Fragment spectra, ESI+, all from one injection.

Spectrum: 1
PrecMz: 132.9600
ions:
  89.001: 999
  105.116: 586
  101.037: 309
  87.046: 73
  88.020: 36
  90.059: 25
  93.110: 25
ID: Likely inorganic or metal-containing ion. A better scan would help confirm this. (p = 0.78). Elutes at 10.3 min.

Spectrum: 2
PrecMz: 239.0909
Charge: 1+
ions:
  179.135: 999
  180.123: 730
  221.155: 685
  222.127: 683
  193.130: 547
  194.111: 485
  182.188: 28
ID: Tentative composition C12H15O5+. A better scan would help confirm this. Much of the strong signal is not assigned to this ion. Elutes at 10.3 min.

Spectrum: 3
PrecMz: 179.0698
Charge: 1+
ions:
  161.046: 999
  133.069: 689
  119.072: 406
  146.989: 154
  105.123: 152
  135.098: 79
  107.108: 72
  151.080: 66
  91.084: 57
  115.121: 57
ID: Tentative composition C10H11O3+. A better scan would help confirm this. Much of the strong signal is not assigned to this ion. Elutes at 10.3 min.

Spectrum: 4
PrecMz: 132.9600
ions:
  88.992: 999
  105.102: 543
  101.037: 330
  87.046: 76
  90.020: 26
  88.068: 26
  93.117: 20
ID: Likely inorganic or metal-containing ion. A better scan would help confirm this. (p = 0.78). Elutes at 10.3 min.

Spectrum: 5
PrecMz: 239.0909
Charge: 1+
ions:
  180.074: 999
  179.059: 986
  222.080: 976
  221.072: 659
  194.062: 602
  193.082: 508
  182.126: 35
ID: Tentative composition C12H15O5+. A better scan would help confirm this. Much of the strong signal is not assigned to this ion. Elutes at 10.3 min.

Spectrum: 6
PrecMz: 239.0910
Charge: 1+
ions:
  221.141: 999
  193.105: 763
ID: Tentative composition C12H15O5+. A better scan would help confirm this. Much of the strong signal is not assigned to this ion. Elutes at 10.3 min.

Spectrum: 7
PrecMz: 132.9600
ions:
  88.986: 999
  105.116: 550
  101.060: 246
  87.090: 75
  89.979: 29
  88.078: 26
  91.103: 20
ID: Likely inorganic or metal-containing ion. A better scan would help confirm this. (p = 0.78). Elutes at 10.3 min.

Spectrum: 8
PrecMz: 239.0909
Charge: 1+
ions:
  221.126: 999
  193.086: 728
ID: Tentative composition C12H15O5+. A better scan would help confirm this. Much of the strong signal is not assigned to this ion. Elutes at 10.3 min.

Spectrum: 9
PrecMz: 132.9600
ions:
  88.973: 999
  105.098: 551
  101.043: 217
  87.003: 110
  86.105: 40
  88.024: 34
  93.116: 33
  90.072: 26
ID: Likely inorganic or metal-containing ion. A better scan would help confirm this. (p = 0.78). Elutes at 10.3 min.

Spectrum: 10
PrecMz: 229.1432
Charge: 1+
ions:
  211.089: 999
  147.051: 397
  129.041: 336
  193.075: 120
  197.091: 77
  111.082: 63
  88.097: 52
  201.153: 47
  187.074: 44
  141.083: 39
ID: Tentative composition C12H21O4+. A better scan would help confirm this. Much of the strong signal is not assigned to this ion. Elutes at 10.3 min.

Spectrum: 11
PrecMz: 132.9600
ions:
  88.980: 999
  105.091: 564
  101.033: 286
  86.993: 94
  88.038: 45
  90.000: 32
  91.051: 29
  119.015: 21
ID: Likely inorganic or metal-containing ion. A better scan would help confirm this. (p = 0.78). Elutes at 10.3 min.

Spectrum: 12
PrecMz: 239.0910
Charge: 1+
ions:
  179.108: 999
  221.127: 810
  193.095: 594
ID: Tentative composition C12H15O5+. A better scan would help confirm this. Much of the strong signal is not assigned to this ion. Elutes at 10.3 min.

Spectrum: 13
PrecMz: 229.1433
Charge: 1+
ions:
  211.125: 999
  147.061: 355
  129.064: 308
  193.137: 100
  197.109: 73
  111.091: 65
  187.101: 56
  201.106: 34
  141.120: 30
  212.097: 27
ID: Tentative composition C12H21O4+. A better scan would help confirm this. Much of the strong signal is not assigned to this ion. Elutes at 10.3 min.

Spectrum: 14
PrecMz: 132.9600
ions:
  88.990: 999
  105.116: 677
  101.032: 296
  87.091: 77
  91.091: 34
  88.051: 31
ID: Likely inorganic or metal-containing ion. A better scan would help confirm this. (p = 0.78). Elutes at 10.3 min.

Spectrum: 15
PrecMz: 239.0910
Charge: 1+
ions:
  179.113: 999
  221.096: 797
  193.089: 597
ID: Tentative composition C12H15O5+. A better scan would help confirm this. Much of the strong signal is not assigned to this ion. Elutes at 10.3 min.

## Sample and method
Species: Homo sapiens
Instrument: LTQ Orbitrap Velos (Thermo Scientific)
This injection: material: maternal plasma
Dataset: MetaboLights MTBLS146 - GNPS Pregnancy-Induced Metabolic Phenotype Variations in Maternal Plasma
